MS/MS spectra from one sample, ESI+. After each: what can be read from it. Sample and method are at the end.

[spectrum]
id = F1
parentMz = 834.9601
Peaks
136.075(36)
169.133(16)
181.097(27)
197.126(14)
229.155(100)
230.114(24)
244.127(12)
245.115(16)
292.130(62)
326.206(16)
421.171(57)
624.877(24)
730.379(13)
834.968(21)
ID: Low-mass fragments fit 136.075 C8H10NO+. Often a marker: 136.075 (tyrosine immonium); isomers are possible. Retention 204 s.

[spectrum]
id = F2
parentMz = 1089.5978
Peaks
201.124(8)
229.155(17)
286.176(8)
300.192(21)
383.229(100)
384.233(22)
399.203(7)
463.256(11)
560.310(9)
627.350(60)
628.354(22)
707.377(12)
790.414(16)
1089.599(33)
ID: [M+H]+ of C55H80N10O13; a weak lead is CCC(C)C(NC(=O)C1CCCN1C(=O)CNC(=O)C1CCCN1C(=O)C(Cc1ccccc1)NC(=O)C1CCCN1C(=O)C(Cc1ccc(O)cc1)NC(=O)C(NC(=O)C(CC(C)C)NC(=O)C(N)CO)C(C)C)C(=O)O or something close to it. Likely class: Polypeptides. Estimated probability 0.50. Retention 212 s.
Ranked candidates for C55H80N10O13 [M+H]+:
  CCC(C)C(NC(=O)C1CCCN1C(=O)CNC(=O)C1CCCN1C(=O)C(Cc1ccccc1)NC(=O)C1CCCN1C(=O)C(Cc1ccc(O)cc1)NC(=O)C(NC(=O)C(CC(C)C)NC(=O)C(N)CO)C(C)C)C(=O)O, p=0.50
  none of these, p=0.50
Peak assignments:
  1089.599 C55H81N10O13+ (precursor)
  286.176 C13H24N3O4+
  229.155 C11H21N2O3+
  201.124 C9H17N2O3+

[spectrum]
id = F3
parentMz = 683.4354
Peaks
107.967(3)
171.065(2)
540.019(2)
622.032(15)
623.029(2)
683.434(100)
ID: Ion formula probably C35H64NaO11+. This ion alone may not settle the call. Retention 321 s.

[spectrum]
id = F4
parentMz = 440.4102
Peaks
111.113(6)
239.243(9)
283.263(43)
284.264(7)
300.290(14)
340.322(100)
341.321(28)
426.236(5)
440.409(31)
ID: Composition C27H54NO3+; not identified further. A better scan would help confirm this. Retention 338 s.

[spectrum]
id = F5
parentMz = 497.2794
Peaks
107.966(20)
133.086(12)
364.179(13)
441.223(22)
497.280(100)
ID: Ion formula probably C32H37N2O3+. Retention 364 s.

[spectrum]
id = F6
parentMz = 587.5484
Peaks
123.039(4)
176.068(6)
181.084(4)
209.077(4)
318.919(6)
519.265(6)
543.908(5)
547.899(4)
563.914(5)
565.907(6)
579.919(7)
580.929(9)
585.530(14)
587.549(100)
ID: Reads as inorganic or metal-containing ion. Estimated probability 0.65. Retention 540 s.

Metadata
Species: Bacteroides thetaiotaomicron
Mass spectrometer: impact HD
Study design: Four human gut bacteria were grown anaerobically for 48 h in diluted BHI medium, some with a mix of reference chemical compounds added. Extracts were analysed by LC-MS/MS to find microbial biotransformation of the compounds. Uninoculated medium controls are included.
Time: 48 h
Setting: anaerobic
Extract: methanol-water (1:1)
Treatment: reference chemical compound mix
Medium: diluted BHI
Material: bacterial culture
Strain: VPI-5482
Title: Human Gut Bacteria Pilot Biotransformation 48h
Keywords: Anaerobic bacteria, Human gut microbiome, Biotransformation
